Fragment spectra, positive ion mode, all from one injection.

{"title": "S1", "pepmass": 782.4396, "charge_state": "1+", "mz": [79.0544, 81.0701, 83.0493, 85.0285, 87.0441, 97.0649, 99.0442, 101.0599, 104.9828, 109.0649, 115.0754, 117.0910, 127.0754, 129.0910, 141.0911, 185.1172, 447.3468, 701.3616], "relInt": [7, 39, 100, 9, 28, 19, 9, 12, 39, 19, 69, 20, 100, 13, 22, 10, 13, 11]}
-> Fragments with one fitting formula: 141.0911 C8H13O2+, 129.0910 C7H13O2+, 127.0754 C7H11O2+, 115.0754 C6H11O2+, 109.0649 C7H9O+, 101.0599 C5H9O2+, 99.0442 C5H7O2+, 97.0649 C6H9O+, 87.0441 C4H7O2+, 85.0285 C4H5O2+, 83.0493 C5H7O+, 81.0701 C6H9+, 79.0544 C6H7+. tR 9.8 min.

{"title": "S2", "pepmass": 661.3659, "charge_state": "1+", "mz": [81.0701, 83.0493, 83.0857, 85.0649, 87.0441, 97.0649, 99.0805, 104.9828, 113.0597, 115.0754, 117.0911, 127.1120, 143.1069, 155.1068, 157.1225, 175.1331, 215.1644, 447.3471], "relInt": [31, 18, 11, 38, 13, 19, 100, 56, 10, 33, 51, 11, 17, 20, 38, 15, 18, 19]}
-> Fragments with one fitting formula: 157.1225 C9H17O2+, 155.1068 C9H15O2+, 143.1069 C8H15O2+, 127.1120 C8H15O+, 117.0911 C6H13O2+, 115.0754 C6H11O2+, 113.0597 C6H9O2+, 99.0805 C6H11O+, 97.0649 C6H9O+, 87.0441 C4H7O2+, 85.0649 C5H9O+, 83.0857 C6H11+, 83.0493 C5H7O+, 81.0701 C6H9+. tR 9.9 min.

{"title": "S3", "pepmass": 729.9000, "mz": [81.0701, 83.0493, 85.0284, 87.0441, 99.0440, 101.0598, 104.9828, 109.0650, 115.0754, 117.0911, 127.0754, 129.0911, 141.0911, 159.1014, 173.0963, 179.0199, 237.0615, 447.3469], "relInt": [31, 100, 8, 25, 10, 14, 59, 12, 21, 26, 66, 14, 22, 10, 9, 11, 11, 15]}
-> Fragments with one fitting formula: 141.0911 C8H13O2+, 129.0911 C7H13O2+, 127.0754 C7H11O2+, 117.0911 C6H13O2+, 115.0754 C6H11O2+, 109.0650 C7H9O+, 101.0598 C5H9O2+, 87.0441 C4H7O2+, 85.0284 C4H5O2+, 83.0493 C5H7O+, 81.0701 C6H9+. tR 10.0 min.

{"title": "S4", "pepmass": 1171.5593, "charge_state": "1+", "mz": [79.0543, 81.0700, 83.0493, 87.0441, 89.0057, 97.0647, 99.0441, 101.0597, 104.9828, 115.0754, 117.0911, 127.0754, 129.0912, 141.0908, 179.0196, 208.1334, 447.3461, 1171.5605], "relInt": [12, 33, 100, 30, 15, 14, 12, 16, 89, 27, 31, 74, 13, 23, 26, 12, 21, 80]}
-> Fragments with one fitting formula: 129.0912 C7H13O2+, 127.0754 C7H11O2+, 117.0911 C6H13O2+, 115.0754 C6H11O2+, 101.0597 C5H9O2+, 99.0441 C5H7O2+, 87.0441 C4H7O2+, 83.0493 C5H7O+, 81.0700 C6H9+, 79.0543 C6H7+. tR 9.8 min.

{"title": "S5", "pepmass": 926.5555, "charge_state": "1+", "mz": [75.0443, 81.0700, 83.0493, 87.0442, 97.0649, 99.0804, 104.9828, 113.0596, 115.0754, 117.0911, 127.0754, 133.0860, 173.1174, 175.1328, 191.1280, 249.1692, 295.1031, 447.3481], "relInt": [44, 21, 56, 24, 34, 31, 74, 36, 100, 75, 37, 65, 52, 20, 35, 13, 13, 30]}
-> Fragments with one fitting formula: 173.1174 C9H17O3+, 133.0860 C6H13O3+, 127.0754 C7H11O2+, 117.0911 C6H13O2+, 115.0754 C6H11O2+, 97.0649 C6H9O+, 87.0442 C4H7O2+, 83.0493 C5H7O+, 81.0700 C6H9+, 75.0443 C3H7O2+. Commonly read as 133.0860 (polyethylene glycol unit), though other structures fit. tR 10.1 min.

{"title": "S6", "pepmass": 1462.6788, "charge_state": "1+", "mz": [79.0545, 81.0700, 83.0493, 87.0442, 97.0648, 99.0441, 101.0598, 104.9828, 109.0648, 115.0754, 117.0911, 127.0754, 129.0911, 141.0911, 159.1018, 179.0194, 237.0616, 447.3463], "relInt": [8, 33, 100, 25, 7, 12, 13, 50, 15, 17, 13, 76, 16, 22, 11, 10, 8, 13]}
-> Fragments with one fitting formula: 159.1018 C8H15O3+, 141.0911 C8H13O2+, 129.0911 C7H13O2+, 127.0754 C7H11O2+, 117.0911 C6H13O2+, 115.0754 C6H11O2+, 109.0648 C7H9O+, 101.0598 C5H9O2+, 99.0441 C5H7O2+, 97.0648 C6H9O+, 87.0442 C4H7O2+, 83.0493 C5H7O+, 81.0700 C6H9+, 79.0545 C6H7+. tR 10.0 min.

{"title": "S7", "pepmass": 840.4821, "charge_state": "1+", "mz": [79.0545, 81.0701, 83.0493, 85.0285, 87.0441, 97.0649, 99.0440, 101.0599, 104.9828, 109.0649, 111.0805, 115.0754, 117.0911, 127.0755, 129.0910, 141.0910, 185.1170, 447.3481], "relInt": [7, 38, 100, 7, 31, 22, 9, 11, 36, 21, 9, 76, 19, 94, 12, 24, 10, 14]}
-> Fragments with one fitting formula: 127.0755 C7H11O2+, 117.0911 C6H13O2+, 115.0754 C6H11O2+, 111.0805 C7H11O+, 109.0649 C7H9O+, 101.0599 C5H9O2+, 97.0649 C6H9O+, 87.0441 C4H7O2+, 85.0285 C4H5O2+, 83.0493 C5H7O+, 81.0701 C6H9+, 79.0545 C6H7+. tR 10.0 min.

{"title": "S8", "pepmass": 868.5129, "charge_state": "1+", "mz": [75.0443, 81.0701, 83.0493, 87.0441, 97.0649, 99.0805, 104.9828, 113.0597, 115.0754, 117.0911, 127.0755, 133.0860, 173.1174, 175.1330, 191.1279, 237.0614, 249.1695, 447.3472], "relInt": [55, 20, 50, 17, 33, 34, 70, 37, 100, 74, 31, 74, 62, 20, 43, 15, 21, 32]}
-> Fragments with one fitting formula: 173.1174 C9H17O3+, 133.0860 C6H13O3+, 127.0755 C7H11O2+, 117.0911 C6H13O2+, 115.0754 C6H11O2+, 113.0597 C6H9O2+, 99.0805 C6H11O+, 97.0649 C6H9O+, 87.0441 C4H7O2+, 83.0493 C5H7O+, 81.0701 C6H9+, 75.0443 C3H7O2+. Commonly read as 133.0860 (polyethylene glycol unit), though other structures fit. tR 9.9 min.

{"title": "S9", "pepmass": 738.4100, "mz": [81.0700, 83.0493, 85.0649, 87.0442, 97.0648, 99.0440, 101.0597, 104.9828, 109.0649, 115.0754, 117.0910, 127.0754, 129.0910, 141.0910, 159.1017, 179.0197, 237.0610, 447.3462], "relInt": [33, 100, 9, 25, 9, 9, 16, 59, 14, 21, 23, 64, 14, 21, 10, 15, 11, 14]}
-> Fragments with one fitting formula: 159.1017 C8H15O3+, 141.0910 C8H13O2+, 129.0910 C7H13O2+, 127.0754 C7H11O2+, 117.0910 C6H13O2+, 115.0754 C6H11O2+, 109.0649 C7H9O+, 101.0597 C5H9O2+, 99.0440 C5H7O2+, 97.0648 C6H9O+, 87.0442 C4H7O2+, 85.0649 C5H9O+, 83.0493 C5H7O+, 81.0700 C6H9+. tR 10.0 min.

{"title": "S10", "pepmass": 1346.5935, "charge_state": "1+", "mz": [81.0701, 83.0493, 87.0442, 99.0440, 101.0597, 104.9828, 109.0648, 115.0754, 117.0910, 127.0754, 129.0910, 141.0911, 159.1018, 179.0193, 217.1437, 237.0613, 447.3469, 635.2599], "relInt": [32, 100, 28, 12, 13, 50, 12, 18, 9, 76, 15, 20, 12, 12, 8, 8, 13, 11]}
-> Fragments with one fitting formula: 159.1018 C8H15O3+, 141.0911 C8H13O2+, 129.0910 C7H13O2+, 127.0754 C7H11O2+, 117.0910 C6H13O2+, 115.0754 C6H11O2+, 109.0648 C7H9O+, 101.0597 C5H9O2+, 87.0442 C4H7O2+, 83.0493 C5H7O+, 81.0701 C6H9+. tR 9.8 min.

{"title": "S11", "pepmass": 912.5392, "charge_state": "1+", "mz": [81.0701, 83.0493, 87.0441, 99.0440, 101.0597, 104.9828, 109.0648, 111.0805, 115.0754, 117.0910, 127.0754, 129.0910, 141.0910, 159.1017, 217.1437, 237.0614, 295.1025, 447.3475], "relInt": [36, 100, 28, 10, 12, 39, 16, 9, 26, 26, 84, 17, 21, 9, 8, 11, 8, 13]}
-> Fragments with one fitting formula: 159.1017 C8H15O3+, 141.0910 C8H13O2+, 129.0910 C7H13O2+, 127.0754 C7H11O2+, 117.0910 C6H13O2+, 115.0754 C6H11O2+, 111.0805 C7H11O+, 109.0648 C7H9O+, 101.0597 C5H9O2+, 87.0441 C4H7O2+, 83.0493 C5H7O+, 81.0701 C6H9+. tR 9.7 min.

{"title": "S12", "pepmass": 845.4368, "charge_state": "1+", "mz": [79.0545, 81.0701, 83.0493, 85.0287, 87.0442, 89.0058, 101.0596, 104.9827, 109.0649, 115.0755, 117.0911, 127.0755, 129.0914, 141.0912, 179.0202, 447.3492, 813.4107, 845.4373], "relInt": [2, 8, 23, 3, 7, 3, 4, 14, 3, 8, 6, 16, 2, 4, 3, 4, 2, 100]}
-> Fragments with one fitting formula: 141.0912 C8H13O2+, 129.0914 C7H13O2+, 127.0755 C7H11O2+, 117.0911 C6H13O2+, 115.0755 C6H11O2+, 109.0649 C7H9O+, 87.0442 C4H7O2+, 85.0287 C4H5O2+, 83.0493 C5H7O+, 81.0701 C6H9+, 79.0545 C6H7+. tR 10.0 min.

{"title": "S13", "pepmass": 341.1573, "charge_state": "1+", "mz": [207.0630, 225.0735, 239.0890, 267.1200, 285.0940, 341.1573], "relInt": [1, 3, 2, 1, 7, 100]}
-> No annotation. tR 9.8 min.

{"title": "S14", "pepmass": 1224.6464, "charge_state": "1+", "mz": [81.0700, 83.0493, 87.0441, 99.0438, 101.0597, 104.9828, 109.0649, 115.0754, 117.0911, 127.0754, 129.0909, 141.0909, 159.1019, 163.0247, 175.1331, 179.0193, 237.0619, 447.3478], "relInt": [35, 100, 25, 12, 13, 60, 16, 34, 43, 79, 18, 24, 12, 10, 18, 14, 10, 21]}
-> Fragments with one fitting formula: 159.1019 C8H15O3+, 127.0754 C7H11O2+, 117.0911 C6H13O2+, 115.0754 C6H11O2+, 109.0649 C7H9O+, 101.0597 C5H9O2+, 87.0441 C4H7O2+, 83.0493 C5H7O+, 81.0700 C6H9+. tR 10.0 min.

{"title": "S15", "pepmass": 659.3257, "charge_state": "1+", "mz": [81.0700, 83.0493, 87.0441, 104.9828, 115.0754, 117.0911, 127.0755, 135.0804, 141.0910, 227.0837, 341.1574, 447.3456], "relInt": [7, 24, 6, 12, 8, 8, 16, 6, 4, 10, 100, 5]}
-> Fragments with one fitting formula: 127.0755 C7H11O2+, 117.0911 C6H13O2+, 115.0754 C6H11O2+, 87.0441 C4H7O2+, 83.0493 C5H7O+, 81.0700 C6H9+. tR 9.8 min.

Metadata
Source given for the study: environmental samples
Instrument: Q Exactive
Preparation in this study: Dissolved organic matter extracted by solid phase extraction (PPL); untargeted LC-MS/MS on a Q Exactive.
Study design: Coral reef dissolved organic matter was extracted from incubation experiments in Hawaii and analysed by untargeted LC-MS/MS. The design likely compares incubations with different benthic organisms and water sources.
This injection: extract: solid phase extraction PPL; setting: coral reef incubation experiment; material: coral reef dissolved organic matter (PPL extract)
Dataset: Coral reef DOM - REACTOME Hawaii 2017
Tags: Coral, Incubation, Marine DOM
